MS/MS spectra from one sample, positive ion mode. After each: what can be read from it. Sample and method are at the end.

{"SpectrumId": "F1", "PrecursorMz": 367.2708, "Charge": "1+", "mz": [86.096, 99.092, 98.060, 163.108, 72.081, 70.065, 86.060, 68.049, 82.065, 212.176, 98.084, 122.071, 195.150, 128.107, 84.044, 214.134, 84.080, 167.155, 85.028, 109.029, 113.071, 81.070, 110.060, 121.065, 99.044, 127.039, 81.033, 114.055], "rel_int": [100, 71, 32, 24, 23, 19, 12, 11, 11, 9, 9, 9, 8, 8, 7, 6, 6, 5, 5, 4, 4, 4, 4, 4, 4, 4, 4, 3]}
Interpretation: Best ion formula, uncertain: C19H35N4O3+. Possibly formed in the source. Confidence 0.87. Elutes at 4.1 min.
Assigned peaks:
68.049: C4H6N+
70.065: C4H8N+
72.081: C4H10N+
81.070: C6H9+
82.065: C5H8N+
84.044: C4H6NO+
84.080: C5H10N+
85.028: C4H5O2+
86.060: C4H8NO+
86.096: C5H12N+
98.060: C5H8NO+
99.092: C5H11N2+
109.029: C6H5O2+
113.071: C5H9N2O+
122.071: C6H8N3+
128.107: C7H14NO+
163.108: C6H15N2O3+
167.155: C10H19N2+
195.150: C11H19N2O+
212.176: C11H22N3O+

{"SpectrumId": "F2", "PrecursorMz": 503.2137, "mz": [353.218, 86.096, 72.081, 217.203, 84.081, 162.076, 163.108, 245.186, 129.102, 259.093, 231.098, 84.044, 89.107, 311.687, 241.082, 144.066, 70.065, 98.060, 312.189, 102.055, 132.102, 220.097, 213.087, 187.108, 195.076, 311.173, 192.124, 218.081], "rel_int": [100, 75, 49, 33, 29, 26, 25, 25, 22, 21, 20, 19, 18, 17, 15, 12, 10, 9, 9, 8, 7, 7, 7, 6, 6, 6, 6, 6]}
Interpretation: Low-mass fragments fit 163.108 C6H15N2O3+, 144.066 C6H10NO3+, 132.102 C6H14NO2+, 129.102 C6H13N2O+, 102.055 C4H8NO2+, 98.060 C5H8NO+, 89.107 C4H13N2+, 86.096 C5H12N+, 84.081 C5H10N+, 84.044 C4H6NO+, 72.081 C4H10N+, 70.065 C4H8N+. Elutes at 4.1 min.

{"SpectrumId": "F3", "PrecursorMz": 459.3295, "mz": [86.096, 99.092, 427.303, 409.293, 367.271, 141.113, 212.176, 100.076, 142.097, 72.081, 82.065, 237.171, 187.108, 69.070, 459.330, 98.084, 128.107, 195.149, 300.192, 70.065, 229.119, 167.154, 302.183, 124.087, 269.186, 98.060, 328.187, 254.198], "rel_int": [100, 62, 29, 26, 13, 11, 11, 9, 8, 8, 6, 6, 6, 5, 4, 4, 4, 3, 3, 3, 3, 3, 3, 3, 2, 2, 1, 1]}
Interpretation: Neutral losses: CH4O to 427.303. Low-mass fragments fit 142.097 C6H12N3O+, 141.113 C6H13N4+, 100.076 C5H10NO+, 99.092 C5H11N2+, 86.096 C5H12N+, 82.065 C5H8N+, 72.081 C4H10N+. Ranked ion formulas (unconfirmed): C21H43N6O5+ (100% of fragment height). Elutes at 4.1 min.

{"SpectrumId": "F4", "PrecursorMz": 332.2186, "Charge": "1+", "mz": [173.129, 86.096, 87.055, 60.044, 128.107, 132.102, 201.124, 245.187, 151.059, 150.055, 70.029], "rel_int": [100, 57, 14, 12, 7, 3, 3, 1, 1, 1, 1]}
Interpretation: Tentatively Ser-Ile-Leu, CCC(C)C(NC(=O)C(N)CO)C(=O)NC(CC(C)C)C(=O)O or a related isomer (C15H29N3O5, [M+H]+). Class: Carboxylic acids and derivatives. Confidence 0.51. Elutes at 4.0 min.
Assigned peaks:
60.044: C2H6NO+
86.096: C5H12N+
87.055: C3H7N2O+
128.107: C7H14NO+
173.129: C8H17N2O2+
Chance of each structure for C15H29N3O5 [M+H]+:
Ser-Ile-Ile, CCC(C)C(NC(=O)C(NC(=O)C(N)CO)C(C)CC)C(=O)O (0.16)
Ser-Ile-Leu, CCC(C)C(NC(=O)C(N)CO)C(=O)NC(CC(C)C)C(=O)O (0.10)
Ser-Leu-Leu, CC(C)CC(NC(=O)C(CC(C)C)NC(=O)C(N)CO)C(=O)O (0.04)
Ser-Leu-Ile, CCC(C)C(NC(=O)C(CC(C)C)NC(=O)C(N)CO)C(=O)O (0.04)
other (0.66)

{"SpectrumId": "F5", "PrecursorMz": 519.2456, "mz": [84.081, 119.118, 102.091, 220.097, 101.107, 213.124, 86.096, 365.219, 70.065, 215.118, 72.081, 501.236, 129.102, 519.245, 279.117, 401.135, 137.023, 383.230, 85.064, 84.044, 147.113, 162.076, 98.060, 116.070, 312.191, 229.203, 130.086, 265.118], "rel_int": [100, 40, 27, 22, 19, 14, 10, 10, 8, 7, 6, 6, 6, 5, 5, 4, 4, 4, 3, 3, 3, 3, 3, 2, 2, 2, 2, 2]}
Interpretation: Low-mass fragments fit 119.118 C5H15N2O+, 101.107 C5H13N2+, 86.096 C5H12N+, 84.081 C5H10N+, 72.081 C4H10N+, 70.065 C4H8N+. Ranked ion formulas (unconfirmed): C25H35N4O8+ (100% of fragment height). Elutes at 4.0 min.

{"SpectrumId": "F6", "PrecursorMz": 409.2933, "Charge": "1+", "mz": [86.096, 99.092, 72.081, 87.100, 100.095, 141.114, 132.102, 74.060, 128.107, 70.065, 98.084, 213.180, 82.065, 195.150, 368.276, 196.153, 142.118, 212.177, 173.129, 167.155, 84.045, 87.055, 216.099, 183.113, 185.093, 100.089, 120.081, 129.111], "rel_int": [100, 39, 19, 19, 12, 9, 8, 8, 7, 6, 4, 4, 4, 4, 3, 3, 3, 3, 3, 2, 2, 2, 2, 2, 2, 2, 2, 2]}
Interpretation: Composition C20H37N6O3+; not identified further. Class: Carboxylic acids and derivatives. Confidence 0.98. Elutes at 4.1 min.
Assigned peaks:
70.065: C4H8N+
72.081: C4H10N+
74.060: C3H8NO+
86.096: C5H12N+
99.092: C5H11N2+
128.107: C7H14NO+
132.102: C6H14NO2+
141.114: C6H13N4+
Chance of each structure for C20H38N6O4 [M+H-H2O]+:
leupeptin, CC(=O)NC(CC(C)C)C(=O)NC(CC(C)C)C(=O)NC(C=O)CCCNC(=N)N (0.30)
other (0.70)

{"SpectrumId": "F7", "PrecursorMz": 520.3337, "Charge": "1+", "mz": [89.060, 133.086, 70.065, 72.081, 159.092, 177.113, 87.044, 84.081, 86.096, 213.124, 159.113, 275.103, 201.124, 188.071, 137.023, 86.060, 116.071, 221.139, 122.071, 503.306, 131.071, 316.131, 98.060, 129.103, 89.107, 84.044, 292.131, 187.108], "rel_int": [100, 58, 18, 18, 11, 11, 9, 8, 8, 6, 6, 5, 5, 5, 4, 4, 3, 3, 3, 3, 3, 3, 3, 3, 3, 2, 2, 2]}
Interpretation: Likely undecaethylene glycol, OCCOCCOCCOCCOCCOCCOCCOCCOCCOCCOCCO (C22H46O12, [M+NH4]+). Class: Organooxygen compounds. Confidence 0.78. Elutes at 4.0 min.
Assigned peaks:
87.044: C4H7O2+
89.060: C4H9O2+
137.023: C7H5O3+
177.113: C8H17O4+
188.071: C11H10NO2+
Chance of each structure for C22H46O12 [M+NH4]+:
undecaethylene glycol, OCCOCCOCCOCCOCCOCCOCCOCCOCCOCCOCCO (0.78)
other (0.22)

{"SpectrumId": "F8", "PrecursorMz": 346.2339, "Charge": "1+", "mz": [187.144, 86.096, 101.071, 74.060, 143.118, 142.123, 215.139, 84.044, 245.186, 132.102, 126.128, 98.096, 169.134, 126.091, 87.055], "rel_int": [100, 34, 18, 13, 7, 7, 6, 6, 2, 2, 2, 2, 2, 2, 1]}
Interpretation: Tentatively Thr-Ile-Leu, CCC(C)C(NC(=O)C(N)C(C)O)C(=O)NC(CC(C)C)C(=O)O or a related isomer (C16H31N3O5, [M+H]+). Class: Polypeptides. Confidence 0.51. Elutes at 3.9 min.
Assigned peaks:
74.060: C3H8NO+
84.044: C4H6NO+
86.096: C5H12N+
101.071: C4H9N2O+
142.123: C8H16NO+
143.118: C7H15N2O+
187.144: C9H19N2O2+
215.139: C10H19N2O3+
Chance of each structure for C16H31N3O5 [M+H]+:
Thr-Ile-Leu, CCC(C)C(NC(=O)C(N)C(C)O)C(=O)NC(CC(C)C)C(=O)O (0.09)
Thr-Ile-Ile, CCC(C)C(NC(=O)C(NC(=O)C(N)C(C)O)C(C)CC)C(=O)O (0.05)
Thr-Leu-Leu, CC(C)CC(NC(=O)C(CC(C)C)NC(=O)C(N)C(C)O)C(=O)O (0.05)
Thr-Leu-Ile, CCC(C)C(NC(=O)C(CC(C)C)NC(=O)C(N)C(C)O)C(=O)O (0.04)
other (0.77)

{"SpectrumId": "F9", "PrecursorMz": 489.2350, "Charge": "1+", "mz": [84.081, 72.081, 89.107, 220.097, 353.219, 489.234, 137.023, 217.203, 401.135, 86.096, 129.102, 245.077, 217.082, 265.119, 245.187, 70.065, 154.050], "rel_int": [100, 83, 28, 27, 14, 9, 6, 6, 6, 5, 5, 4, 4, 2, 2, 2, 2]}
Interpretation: Likely Cepaciachelin, NCCCCNC(=O)C(CCCCNC(=O)c1cccc(O)c1O)NC(=O)c1cccc(O)c1O (C24H32N4O7, [M+H]+). Class: Benzene and substituted derivatives. Confidence 0.73. Elutes at 4.1 min.
Assigned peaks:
72.081: C4H10N+
84.081: C5H10N+
86.096: C5H12N+
89.107: C4H13N2+
129.102: C6H13N2O+
137.023: C7H5O3+
217.203: C10H25N4O+
220.097: C12H14NO3+
353.219: C17H29N4O4+
401.135: C20H21N2O7+ (loss of C4H12N2)
489.234: C24H33N4O7+ precursor
Chance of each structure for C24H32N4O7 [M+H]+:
Cepaciachelin, NCCCCNC(=O)C(CCCCNC(=O)c1cccc(O)c1O)NC(=O)c1cccc(O)c1O (0.73)
other (0.27)

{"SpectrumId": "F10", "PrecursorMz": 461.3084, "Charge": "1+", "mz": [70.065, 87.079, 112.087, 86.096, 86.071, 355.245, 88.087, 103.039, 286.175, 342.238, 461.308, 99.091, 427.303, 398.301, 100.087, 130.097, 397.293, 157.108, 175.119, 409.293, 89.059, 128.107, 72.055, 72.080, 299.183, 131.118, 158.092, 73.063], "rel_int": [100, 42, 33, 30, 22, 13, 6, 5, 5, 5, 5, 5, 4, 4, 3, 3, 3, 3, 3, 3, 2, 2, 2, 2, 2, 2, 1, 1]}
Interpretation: Best ion formula, uncertain: C20H41N6O6+. This ion alone may not settle the call. Confidence 0.78. Elutes at 4.1 min.
Assigned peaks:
70.065: C4H8N+
86.071: C3H8N3+
86.096: C5H12N+
88.087: C3H10N3+
99.091: C5H11N2+
103.039: C4H7O3+
112.087: C5H10N3+
355.245: C16H31N6O3+
461.308: C20H41N6O6+ precursor

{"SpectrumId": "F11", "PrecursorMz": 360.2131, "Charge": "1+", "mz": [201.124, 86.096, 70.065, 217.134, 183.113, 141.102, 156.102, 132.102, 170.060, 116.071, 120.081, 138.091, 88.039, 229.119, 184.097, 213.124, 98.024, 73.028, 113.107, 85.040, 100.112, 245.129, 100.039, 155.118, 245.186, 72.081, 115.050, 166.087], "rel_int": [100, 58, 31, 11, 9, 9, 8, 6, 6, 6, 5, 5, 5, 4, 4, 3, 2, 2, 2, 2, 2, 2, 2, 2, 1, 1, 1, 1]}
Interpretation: Tentatively Leu-Asp-Ile, CCC(C)C(NC(=O)C(CC(=O)O)NC(=O)C(N)CC(C)C)C(=O)O or a related isomer (C16H29N3O6, [M+H]+). Confidence 0.51. Elutes at 4.2 min.
Assigned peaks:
70.065: C4H8N+
86.096: C5H12N+
88.039: C3H6NO2+
116.071: C5H10NO2+
120.081: C8H10N+
132.102: C6H14NO2+
138.091: C8H12NO+
141.102: C7H13N2O+
156.102: C8H14NO2+
170.060: C11H8NO+
183.113: C9H15N2O2+
201.124: C9H17N2O3+
217.134: C13H17N2O+
Chance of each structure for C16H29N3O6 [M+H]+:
Ile-Asp-Ile, CCC(C)C(N)C(=O)NC(CC(=O)O)C(=O)NC(C(=O)O)C(C)CC (0.13)
Leu-Asp-Ile, CCC(C)C(NC(=O)C(CC(=O)O)NC(=O)C(N)CC(C)C)C(=O)O (0.08)
Ile-Asp-Leu, CCC(C)C(N)C(=O)NC(CC(=O)O)C(=O)NC(CC(C)C)C(=O)O (0.06)
Leu-Asp-Leu, CC(C)CC(N)C(=O)NC(CC(=O)O)C(=O)NC(CC(C)C)C(=O)O (0.06)
other (0.67)

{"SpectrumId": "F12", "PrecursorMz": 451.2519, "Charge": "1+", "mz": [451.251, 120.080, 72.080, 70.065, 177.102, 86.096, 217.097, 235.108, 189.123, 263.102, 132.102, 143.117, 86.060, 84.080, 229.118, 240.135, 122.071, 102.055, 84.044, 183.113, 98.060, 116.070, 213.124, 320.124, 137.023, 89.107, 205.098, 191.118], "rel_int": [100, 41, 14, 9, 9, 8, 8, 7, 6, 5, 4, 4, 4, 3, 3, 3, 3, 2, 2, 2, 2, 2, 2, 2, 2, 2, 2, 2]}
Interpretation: Low-mass fragments fit 122.071 C6H8N3+, 120.080 C8H10N+, 102.055 C4H8NO2+, 86.096 C5H12N+, 86.060 C4H8NO+, 84.080 C5H10N+, 84.044 C4H6NO+, 72.080 C4H10N+, 70.065 C4H8N+. Ranked ion formulas (unconfirmed): C17H35N6O8+ (95% of fragment height). Elutes at 4.0 min.

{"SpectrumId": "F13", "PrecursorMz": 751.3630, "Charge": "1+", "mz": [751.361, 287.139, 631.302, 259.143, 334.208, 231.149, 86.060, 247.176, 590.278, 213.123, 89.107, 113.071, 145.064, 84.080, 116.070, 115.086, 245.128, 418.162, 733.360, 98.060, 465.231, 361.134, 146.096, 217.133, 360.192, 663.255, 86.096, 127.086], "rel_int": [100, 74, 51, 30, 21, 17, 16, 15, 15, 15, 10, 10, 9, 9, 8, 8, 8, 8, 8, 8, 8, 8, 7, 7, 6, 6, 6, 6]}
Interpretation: Low-mass fragments fit 146.096 C10H12N+, 116.070 C5H10NO2+, 115.086 C5H11N2O+, 113.071 C5H9N2O+, 89.107 C4H13N2+, 86.096 C5H12N+, 86.060 C4H8NO+, 84.080 C5H10N+. Elutes at 3.9 min.

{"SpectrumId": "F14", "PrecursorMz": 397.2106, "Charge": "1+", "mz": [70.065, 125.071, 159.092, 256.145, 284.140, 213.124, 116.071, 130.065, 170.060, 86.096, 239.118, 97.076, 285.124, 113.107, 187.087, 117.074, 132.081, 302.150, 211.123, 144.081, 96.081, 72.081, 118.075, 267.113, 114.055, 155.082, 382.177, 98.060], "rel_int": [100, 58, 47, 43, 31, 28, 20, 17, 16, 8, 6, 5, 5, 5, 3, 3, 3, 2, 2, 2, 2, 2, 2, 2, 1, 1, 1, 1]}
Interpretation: Ion C18H29N4O6+, likely [M+H]+ of C18H28N4O6; structure open. Class: Polypeptides. A better scan would help confirm this. Confidence 0.78. Elutes at 3.9 min.
Assigned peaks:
70.065: C4H8N+
86.096: C5H12N+
97.076: C5H9N2+
113.107: C6H13N2+
116.071: C5H10NO2+
125.071: C6H9N2O+
130.065: C9H8N+
159.092: C10H11N2+
170.060: C11H8NO+
213.124: C10H17N2O3+
239.118: C15H15N2O+
256.145: C15H18N3O+
284.140: C16H18N3O2+
285.124: C16H17N2O3+
Chance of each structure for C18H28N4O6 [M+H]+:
CC(C)CC(NC(=O)CNC(=O)C1CCC(=O)N1)C(=O)N1CCCC1C(=O)O (in silico) (0.11)
CCC(C)C(NC(=O)CNC(=O)C1CCC(=O)N1)C(=O)N1CCCC1C(=O)O (in silico) (0.05)
other (0.84)

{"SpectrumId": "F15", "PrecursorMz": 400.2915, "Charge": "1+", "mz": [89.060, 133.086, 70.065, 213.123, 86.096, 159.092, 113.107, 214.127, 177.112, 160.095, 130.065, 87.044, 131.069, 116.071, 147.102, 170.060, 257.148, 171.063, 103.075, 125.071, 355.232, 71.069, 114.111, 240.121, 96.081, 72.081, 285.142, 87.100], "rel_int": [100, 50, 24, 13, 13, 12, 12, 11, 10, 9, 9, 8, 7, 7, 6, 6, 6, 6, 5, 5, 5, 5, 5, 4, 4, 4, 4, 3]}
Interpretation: Composition C18H42NO8+; not identified further. Class: Organooxygen compounds. A better scan would help confirm this. Confidence 0.97. Elutes at 4.0 min.
Assigned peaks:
87.044: C4H7O2+
89.060: C4H9O2+
103.075: C5H11O2+
147.102: C7H15O3+
177.112: C8H17O4+
355.232: C16H35O8+ (loss of C2H7N)

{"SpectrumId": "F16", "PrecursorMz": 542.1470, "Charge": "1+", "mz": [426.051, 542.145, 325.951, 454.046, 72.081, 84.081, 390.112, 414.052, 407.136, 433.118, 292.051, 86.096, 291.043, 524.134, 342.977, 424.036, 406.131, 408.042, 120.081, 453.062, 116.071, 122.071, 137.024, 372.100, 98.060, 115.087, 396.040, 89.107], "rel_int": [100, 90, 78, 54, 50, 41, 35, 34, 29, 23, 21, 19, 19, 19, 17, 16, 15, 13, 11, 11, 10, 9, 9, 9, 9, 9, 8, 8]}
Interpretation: Neutral losses: H2O to 524.134. Low-mass fragments fit 122.071 C6H8N3+, 120.081 C8H10N+, 116.071 C5H10NO2+, 115.087 C5H11N2O+, 98.060 C5H8NO+, 89.107 C4H13N2+, 86.096 C5H12N+, 84.081 C5H10N+, 72.081 C4H10N+. Ranked ion formulas (unconfirmed): C18H28N3O16+ (95% of fragment height). Elutes at 4.1 min.

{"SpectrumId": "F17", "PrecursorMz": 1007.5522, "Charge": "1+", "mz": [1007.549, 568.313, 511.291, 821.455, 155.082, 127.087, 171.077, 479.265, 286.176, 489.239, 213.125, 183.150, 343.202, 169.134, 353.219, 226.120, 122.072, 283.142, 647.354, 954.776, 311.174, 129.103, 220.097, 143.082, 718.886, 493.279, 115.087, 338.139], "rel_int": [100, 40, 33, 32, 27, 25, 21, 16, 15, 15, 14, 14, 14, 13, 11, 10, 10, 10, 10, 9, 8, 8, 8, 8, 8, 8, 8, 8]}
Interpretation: Low-mass fragments fit 171.077 C7H11N2O3+, 169.134 C9H17N2O+, 155.082 C7H11N2O2+, 143.082 C6H11N2O2+, 129.103 C6H13N2O+, 127.087 C6H11N2O+, 115.087 C5H11N2O+. Elutes at 4.1 min.

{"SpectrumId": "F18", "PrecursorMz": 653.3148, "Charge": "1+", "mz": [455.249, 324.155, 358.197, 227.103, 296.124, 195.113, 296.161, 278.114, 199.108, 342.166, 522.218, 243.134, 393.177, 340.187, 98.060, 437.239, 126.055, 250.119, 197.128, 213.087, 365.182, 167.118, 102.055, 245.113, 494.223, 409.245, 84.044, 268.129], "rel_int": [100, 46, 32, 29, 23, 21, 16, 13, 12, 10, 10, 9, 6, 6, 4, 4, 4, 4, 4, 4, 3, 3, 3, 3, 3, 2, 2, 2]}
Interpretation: Ion C29H45N6O11+, likely [M+H]+ of C29H44N6O11; structure open. Confidence 0.82. Elutes at 4.0 min.
Assigned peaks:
98.060: C5H8NO+
126.055: C6H8NO2+
195.113: C10H15N2O2+
199.108: C9H15N2O3+
227.103: C10H15N2O4+
243.134: C11H19N2O4+
250.119: C12H16N3O3+
278.114: C13H16N3O4+
296.124: C13H18N3O5+
296.161: C14H22N3O4+
324.155: C15H22N3O5+
340.187: C16H26N3O5+
342.166: C15H24N3O6+
358.197: C16H28N3O6+
522.218: C23H32N5O9+

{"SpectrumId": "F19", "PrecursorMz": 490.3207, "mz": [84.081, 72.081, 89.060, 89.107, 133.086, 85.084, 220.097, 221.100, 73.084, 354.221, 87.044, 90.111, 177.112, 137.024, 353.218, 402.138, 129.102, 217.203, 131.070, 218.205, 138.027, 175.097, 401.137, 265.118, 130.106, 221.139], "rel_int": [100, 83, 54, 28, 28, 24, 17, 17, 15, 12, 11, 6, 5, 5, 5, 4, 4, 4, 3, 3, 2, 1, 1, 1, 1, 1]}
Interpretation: Best ion formula, uncertain: C21H48NO11+. A better scan would help confirm this. Confidence 0.58. Elutes at 4.1 min.
Assigned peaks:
87.044: C4H7O2+
89.060: C4H9O2+
137.024: C7H5O3+
177.112: C8H17O4+
220.097: C12H14NO3+

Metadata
Organism: Burkholderia
MS platform: Orbitrap ID-X
Run details: method: Orbitrap ID-X LC-MS/MS; extract: XAD resin
Title: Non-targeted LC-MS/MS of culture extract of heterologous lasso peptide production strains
